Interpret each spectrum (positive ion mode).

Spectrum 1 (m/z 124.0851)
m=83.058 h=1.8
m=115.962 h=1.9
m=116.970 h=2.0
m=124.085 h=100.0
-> Ion formula probably C4H11N3Na+. This scan alone may not settle the call. Elutes at 714 s.

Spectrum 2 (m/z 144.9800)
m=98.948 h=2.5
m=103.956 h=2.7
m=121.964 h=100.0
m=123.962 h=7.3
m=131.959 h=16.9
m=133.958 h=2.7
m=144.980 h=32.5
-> Likely inorganic or metal-containing ion. Elutes at 715 s.

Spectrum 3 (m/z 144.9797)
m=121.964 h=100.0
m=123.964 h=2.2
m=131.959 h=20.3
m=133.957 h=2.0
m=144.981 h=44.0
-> Likely inorganic or metal-containing ion. This scan alone may not settle the call. Elutes at 723 s.

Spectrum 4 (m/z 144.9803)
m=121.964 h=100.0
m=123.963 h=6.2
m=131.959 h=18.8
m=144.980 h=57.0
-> Ion formula probably C2H7ClO3P+. This scan alone may not settle the call. Much of the strong signal is not assigned to this ion. Elutes at 710 s.

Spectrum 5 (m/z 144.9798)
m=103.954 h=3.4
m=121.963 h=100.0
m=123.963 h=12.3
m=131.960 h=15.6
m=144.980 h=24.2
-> Likely inorganic or metal-containing ion. Elutes at 721 s.

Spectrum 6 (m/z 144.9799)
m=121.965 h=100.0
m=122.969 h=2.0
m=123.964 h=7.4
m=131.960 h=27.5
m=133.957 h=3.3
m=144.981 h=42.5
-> Likely inorganic or metal-containing ion. Elutes at 717 s.

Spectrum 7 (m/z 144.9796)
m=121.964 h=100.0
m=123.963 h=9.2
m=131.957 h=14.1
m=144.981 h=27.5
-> Likely inorganic or metal-containing ion. This scan alone may not settle the call. Elutes at 715 s.

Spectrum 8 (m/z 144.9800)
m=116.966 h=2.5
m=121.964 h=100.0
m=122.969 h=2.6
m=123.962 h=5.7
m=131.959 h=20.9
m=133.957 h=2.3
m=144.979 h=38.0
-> Likely inorganic or metal-containing ion. This scan alone may not settle the call. Elutes at 718 s.

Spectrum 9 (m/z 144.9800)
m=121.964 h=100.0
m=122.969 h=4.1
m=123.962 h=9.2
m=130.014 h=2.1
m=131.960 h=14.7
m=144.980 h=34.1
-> Likely inorganic or metal-containing ion. This scan alone may not settle the call. Elutes at 713 s.

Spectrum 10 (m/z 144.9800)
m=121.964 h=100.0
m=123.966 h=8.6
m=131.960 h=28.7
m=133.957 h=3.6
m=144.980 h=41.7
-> Likely inorganic or metal-containing ion. This scan alone may not settle the call. Elutes at 721 s.

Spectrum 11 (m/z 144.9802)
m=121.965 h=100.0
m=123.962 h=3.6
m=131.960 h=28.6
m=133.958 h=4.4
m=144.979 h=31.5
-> Likely inorganic or metal-containing ion. Elutes at 714 s.

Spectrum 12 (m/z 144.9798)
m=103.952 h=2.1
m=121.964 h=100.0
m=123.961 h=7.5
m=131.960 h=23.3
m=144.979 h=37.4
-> Likely inorganic or metal-containing ion. This scan alone may not settle the call. Elutes at 722 s.

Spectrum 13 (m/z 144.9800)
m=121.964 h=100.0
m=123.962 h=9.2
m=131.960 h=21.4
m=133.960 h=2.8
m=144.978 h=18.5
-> Likely inorganic or metal-containing ion. Elutes at 717 s.

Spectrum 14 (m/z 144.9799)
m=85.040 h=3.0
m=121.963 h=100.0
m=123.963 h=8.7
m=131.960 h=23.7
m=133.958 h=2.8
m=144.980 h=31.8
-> Likely inorganic or metal-containing ion. This scan alone may not settle the call. Elutes at 718 s.

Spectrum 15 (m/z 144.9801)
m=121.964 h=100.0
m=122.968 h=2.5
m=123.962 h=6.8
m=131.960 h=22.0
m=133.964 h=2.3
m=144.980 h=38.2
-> Likely inorganic or metal-containing ion. Elutes at 725 s.

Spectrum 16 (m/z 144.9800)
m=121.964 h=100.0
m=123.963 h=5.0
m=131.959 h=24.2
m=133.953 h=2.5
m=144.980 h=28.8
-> Likely inorganic or metal-containing ion. Elutes at 719 s.

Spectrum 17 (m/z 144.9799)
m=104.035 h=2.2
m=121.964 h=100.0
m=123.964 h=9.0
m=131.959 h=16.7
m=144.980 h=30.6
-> Likely inorganic or metal-containing ion. Elutes at 711 s.

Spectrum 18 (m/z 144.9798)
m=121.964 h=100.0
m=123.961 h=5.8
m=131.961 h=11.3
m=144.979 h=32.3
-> Likely inorganic or metal-containing ion. This scan alone may not settle the call. Elutes at 725 s.

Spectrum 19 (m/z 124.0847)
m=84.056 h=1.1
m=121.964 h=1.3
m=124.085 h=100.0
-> Ion formula probably C4H11N3Na+. This scan alone may not settle the call. Elutes at 715 s.

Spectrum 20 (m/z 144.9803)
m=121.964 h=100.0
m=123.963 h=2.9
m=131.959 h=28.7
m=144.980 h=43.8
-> Likely inorganic or metal-containing ion. Elutes at 712 s.

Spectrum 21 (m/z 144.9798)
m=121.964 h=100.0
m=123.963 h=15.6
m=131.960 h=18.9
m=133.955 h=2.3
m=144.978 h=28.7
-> Likely inorganic or metal-containing ion. This scan alone may not settle the call. Elutes at 713 s.

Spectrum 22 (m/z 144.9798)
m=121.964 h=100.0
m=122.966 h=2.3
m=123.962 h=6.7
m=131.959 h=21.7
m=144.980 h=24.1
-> Likely inorganic or metal-containing ion. This scan alone may not settle the call. Elutes at 720 s.

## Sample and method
Organism or sample type: Citrus sinensis
MS platform: maXis 4G
Study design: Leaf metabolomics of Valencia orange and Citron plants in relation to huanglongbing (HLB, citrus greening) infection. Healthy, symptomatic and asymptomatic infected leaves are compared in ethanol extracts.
Strain: Valencia orange
Material: leaf
Extract: ethanol
Project: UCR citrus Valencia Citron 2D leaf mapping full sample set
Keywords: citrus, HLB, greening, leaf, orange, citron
